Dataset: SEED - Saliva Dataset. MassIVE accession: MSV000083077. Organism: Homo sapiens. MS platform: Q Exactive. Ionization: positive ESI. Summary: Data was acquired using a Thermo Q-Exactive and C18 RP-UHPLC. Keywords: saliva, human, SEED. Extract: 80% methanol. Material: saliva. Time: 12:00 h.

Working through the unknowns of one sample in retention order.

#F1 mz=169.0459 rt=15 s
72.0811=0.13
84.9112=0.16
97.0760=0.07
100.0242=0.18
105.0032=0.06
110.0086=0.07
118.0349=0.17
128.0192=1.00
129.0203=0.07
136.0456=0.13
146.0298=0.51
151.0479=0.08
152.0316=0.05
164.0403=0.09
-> Reads as magnesium adduct ion (MgC5H9N2O3+).

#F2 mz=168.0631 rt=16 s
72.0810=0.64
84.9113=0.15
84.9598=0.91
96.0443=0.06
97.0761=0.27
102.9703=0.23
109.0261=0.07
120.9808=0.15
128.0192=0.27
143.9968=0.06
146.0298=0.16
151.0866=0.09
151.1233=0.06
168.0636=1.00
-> Ion formula C6H11NNaO3+; adduct and structure open. Another ion of the same compound would help confirm this. Some main peaks are unassigned, so the spectrum may be mixed.

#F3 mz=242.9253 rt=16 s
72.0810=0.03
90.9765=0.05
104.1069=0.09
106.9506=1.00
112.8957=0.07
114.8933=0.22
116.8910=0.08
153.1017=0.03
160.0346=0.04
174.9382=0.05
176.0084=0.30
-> Likely inorganic or metal-containing ion.

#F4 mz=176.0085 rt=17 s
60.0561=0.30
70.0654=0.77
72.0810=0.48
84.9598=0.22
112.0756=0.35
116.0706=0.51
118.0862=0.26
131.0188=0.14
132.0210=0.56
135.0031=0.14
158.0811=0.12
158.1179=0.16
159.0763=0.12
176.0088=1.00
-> No confident match or formula.

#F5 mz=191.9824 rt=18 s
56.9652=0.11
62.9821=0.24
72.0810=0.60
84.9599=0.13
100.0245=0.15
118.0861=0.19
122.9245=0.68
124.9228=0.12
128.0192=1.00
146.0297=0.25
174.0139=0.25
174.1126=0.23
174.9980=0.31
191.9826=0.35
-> No annotation.

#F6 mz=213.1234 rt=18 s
70.0654=1.00 (C4H8N+)
72.0811=0.21 (C4H10N+)
84.0807=0.06 (C5H10N+)
116.0707=0.23 (C5H10NO2+ loss of C5H7NO)
123.0917=0.15 (C7H11N2+ loss of C3H6O3)
141.1024=0.07 (C7H13N2O+ loss of C3H4O2)
154.0349=0.05
154.9414=0.05
170.0538=0.04
172.9525=0.16
190.9627=0.07
195.1125=0.07 (C10H15N2O2+ loss of H2O)
197.1034=0.12
213.1234=0.58 (C10H17N2O3+ (precursor))
-> Ion C10H17N2O3+, likely [M+H]+ of C10H16N2O3; structure open. Likely class: Carboxylic acids and derivatives.

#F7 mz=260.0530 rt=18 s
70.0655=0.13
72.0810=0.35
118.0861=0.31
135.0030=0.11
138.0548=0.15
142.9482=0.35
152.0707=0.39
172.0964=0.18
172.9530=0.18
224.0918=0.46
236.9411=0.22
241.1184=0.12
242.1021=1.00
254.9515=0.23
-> Ion formula C6H15NO8P+; adduct and structure open. A better scan would help confirm this. Some main peaks are unassigned, so the spectrum may be mixed.

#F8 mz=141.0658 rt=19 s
81.0448=0.24 (C4H5N2+ loss of C2H4O2)
95.0603=0.13 (C5H7N2+ loss of CH2O2)
123.0552=1.00 (C6H7N2O+ loss of H2O)
124.0588=0.04
141.0657=0.19 (C6H9N2O2+ (precursor))
-> Tentatively imidazole propionate, O=C(O)CCc1c[nH]cn1 (C6H8N2O2, [M+H]+). Likely class: Azoles.
Chance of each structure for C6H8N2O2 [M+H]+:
  imidazole propionate, O=C(O)CCc1c[nH]cn1 0.53
  2-(1,2-dihydropyrazin-2-yl)acetic acid, O=C(O)CC1C=NC=CN1 0.05
  none of these 0.42
